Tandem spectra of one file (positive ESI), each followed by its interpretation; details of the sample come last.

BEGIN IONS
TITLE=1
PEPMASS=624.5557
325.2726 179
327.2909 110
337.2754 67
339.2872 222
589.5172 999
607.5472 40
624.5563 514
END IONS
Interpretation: Tentative composition C38H74NO5+. Elutes at 7.7 min.
Annotated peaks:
  327.2909 = C20H39O3+
  337.2754 = C21H37O3+
  589.5172 = C38H69O4+ (loss of H2O + NH3)
  624.5563 = C38H74NO5+ (precursor)

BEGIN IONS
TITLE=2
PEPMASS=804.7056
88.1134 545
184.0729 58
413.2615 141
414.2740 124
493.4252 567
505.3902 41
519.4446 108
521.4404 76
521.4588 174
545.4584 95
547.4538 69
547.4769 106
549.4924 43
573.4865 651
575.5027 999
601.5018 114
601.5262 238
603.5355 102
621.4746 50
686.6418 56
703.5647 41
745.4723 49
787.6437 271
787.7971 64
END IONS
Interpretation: The ion is C50H94NO6+. Class: Glycerolipids. A better scan would help confirm this. Elutes at 9.0 min.
Annotated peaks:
  493.4252 = C31H57O4+
  505.3902 = C31H53O5+
  519.4446 = C33H59O4+
  521.4588 = C33H61O4+
  545.4584 = C35H61O4+
  547.4769 = C35H63O4+
  549.4924 = C35H65O4+
  573.4865 = C37H65O4+
  575.5027 = C37H67O4+
  603.5355 = C39H71O4+

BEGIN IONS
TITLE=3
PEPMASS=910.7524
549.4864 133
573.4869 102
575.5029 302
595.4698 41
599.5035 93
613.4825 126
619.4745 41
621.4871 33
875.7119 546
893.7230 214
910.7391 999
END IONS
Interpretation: Ion C57H100NO7+, likely [M+NH4]+ of C57H96O7; structure open. Class: Glycerolipids. Elutes at 8.9 min.
Annotated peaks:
  549.4864 = C35H65O4+
  573.4869 = C37H65O4+
  575.5029 = C37H67O4+
  599.5035 = C39H67O4+
  613.4825 = C39H65O5+
  621.4871 = C41H65O4+
  875.7119 = C57H95O6+ (loss of H2O + NH3)
  893.7230 = C57H97O7+ (loss of NH3)

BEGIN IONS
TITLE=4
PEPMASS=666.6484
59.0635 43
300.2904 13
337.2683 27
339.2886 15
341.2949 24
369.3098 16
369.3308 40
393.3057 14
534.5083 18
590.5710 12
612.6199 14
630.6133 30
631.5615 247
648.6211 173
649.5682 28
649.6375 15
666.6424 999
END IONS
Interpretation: Reads as inorganic or metal-containing ion. Elutes at 8.3 min.

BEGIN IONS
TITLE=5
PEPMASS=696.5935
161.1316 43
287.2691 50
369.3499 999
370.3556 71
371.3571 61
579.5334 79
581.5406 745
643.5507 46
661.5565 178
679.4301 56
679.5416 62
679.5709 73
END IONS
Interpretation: The ion is C45H78NO4+. Elutes at 8.5 min.

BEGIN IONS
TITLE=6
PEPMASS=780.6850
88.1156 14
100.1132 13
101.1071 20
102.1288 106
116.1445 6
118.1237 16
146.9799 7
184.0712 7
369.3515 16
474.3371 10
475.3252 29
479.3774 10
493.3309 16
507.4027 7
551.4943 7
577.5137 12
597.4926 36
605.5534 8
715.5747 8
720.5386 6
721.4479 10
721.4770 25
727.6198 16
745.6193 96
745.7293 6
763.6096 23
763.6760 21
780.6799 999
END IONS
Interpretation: Fragments with one fitting formula: 118.1237 C6H16NO+, 116.1445 C7H18N+, 102.1288 C6H16N+, 101.1071 C5H13N2+, 100.1132 C6H14N+. Formula: undetermined. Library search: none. Elutes at 8.7 min.

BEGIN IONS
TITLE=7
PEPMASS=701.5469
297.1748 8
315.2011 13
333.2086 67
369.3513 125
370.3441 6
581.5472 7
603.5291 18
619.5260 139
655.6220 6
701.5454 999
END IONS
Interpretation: Tentative composition C45H74NaO4+. Elutes at 8.3 min.
Annotated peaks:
  333.2086 = C20H29O4+
  701.5454 = C45H74NaO4+ (precursor)

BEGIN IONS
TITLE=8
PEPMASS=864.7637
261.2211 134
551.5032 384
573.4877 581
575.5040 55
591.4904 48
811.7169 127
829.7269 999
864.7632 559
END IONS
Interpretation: Ion C53H102NO7+, likely [M+NH4]+ of C53H98O7; structure open. Class: Glycerolipids. Elutes at 9.2 min.
Annotated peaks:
  261.2211 = C18H29O+
  551.5032 = C35H67O4+
  575.5040 = C37H67O4+
  811.7169 = C53H95O5+ (loss of 2 H2O + NH3)
  829.7269 = C53H97O6+ (loss of H2O + NH3)
  864.7632 = C53H102NO7+ (precursor)

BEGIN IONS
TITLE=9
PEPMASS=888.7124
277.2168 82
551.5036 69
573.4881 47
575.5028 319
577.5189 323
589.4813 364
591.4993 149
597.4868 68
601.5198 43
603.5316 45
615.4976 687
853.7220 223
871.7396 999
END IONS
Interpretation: The ion is C57H94NO6+. Elutes at 9.4 min.
Annotated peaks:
  277.2168 = C18H29O2+
  551.5036 = C35H67O4+
  573.4881 = C37H65O4+
  575.5028 = C37H67O4+
  577.5189 = C37H69O4+
  589.4813 = C37H65O5+
  591.4993 = C37H67O5+
  597.4868 = C39H65O4+
  601.5198 = C39H69O4+
  615.4976 = C39H67O5+

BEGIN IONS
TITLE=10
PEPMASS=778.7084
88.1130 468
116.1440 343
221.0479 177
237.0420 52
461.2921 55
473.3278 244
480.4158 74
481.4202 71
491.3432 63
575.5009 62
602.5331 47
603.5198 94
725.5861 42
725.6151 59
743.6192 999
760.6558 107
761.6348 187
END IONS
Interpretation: Fragments with one fitting formula: 116.1440 C7H18N+, 88.1130 C5H14N+. Formula: undetermined. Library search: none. Elutes at 9.4 min.

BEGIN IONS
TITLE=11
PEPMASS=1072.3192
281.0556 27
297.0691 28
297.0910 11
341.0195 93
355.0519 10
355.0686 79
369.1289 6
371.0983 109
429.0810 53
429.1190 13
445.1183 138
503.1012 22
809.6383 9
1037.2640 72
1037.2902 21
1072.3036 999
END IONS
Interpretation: Reads as siloxane background ion. Elutes at 7.6 min.

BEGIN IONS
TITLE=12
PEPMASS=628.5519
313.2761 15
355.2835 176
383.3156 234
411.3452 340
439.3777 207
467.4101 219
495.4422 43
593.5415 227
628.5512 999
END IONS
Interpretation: The ion is C37H74NO6+. Class: Glycerolipids. Elutes at 8.2 min.
Annotated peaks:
  313.2761 = C19H37O3+
  355.2835 = C21H39O4+
  383.3156 = C23H43O4+
  439.3777 = C27H51O4+
  467.4101 = C29H55O4+
  495.4422 = C31H59O4+
  628.5512 = C37H74NO6+ (precursor)

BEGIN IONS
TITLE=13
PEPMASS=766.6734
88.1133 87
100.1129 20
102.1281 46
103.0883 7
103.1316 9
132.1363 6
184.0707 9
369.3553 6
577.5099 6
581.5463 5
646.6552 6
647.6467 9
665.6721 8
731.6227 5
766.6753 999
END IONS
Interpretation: Fragments with one fitting formula: 102.1281 C6H16N+, 100.1129 C6H14N+, 88.1133 C5H14N+. Formula: undetermined. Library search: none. Elutes at 9.0 min.

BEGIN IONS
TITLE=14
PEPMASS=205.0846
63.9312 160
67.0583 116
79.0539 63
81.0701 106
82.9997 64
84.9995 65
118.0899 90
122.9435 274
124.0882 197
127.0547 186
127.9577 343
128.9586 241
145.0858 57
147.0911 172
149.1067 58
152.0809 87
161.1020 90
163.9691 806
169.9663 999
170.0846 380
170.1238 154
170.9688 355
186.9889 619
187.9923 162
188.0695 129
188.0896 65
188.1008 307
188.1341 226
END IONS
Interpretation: Fragments with one fitting formula: 127.0547 C10H7+, 81.0701 C6H9+, 79.0539 C6H7+. Formula: undetermined. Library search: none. Elutes at 8.8 min.

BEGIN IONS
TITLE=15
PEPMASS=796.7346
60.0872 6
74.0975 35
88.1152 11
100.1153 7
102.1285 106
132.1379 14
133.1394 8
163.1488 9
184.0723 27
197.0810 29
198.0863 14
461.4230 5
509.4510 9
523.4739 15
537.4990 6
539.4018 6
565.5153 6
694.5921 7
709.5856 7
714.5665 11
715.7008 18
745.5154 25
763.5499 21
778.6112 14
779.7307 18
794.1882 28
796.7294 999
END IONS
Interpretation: Fragments with one fitting formula: 163.1488 C12H19+, 132.1379 C7H18NO+, 102.1285 C6H16N+, 74.0975 C4H12N+. Formula: undetermined. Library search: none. Elutes at 9.4 min.

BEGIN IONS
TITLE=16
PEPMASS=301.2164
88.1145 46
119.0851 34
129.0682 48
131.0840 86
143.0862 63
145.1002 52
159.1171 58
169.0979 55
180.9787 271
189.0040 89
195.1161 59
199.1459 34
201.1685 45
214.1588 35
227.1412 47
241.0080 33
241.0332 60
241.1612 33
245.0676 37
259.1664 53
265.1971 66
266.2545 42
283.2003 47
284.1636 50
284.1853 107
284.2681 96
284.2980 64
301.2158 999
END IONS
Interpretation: Tentative composition C20H29O2+. Elutes at 8.9 min.

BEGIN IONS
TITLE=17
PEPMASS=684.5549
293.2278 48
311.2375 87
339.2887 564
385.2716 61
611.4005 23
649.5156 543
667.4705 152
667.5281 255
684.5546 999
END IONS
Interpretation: Tentative composition C43H74NO5+. A better scan would help confirm this. Elutes at 7.5 min.
Annotated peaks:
  293.2278 = C22H29+
  311.2375 = C22H31O+
  339.2887 = C21H39O3+
  667.5281 = C43H71O5+ (loss of NH3)
  684.5546 = C43H74NO5+ (precursor)

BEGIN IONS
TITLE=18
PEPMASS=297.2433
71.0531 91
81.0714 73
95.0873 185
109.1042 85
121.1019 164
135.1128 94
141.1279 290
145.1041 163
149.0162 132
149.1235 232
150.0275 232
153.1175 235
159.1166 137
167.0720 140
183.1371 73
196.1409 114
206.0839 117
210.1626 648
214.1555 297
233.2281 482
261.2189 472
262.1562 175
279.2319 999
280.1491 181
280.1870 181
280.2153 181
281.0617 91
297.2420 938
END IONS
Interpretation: The ion is C18H33O3+. Elutes at 9.0 min.

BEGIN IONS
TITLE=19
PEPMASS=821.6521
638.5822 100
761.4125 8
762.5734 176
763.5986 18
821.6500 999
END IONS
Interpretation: The ion is C46H91N2NaO6P+. Elutes at 7.6 min.

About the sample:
Study design: Glioblastoma stem-like cells (GSC 8-11) were transduced with lentiviral shRNA against ACADM (two hairpins) or a scrambled control to see how lipid levels change when ACADM is knocked down. Each sample was split into four replicates for lipidomics.
Run type: pooled QC
Title: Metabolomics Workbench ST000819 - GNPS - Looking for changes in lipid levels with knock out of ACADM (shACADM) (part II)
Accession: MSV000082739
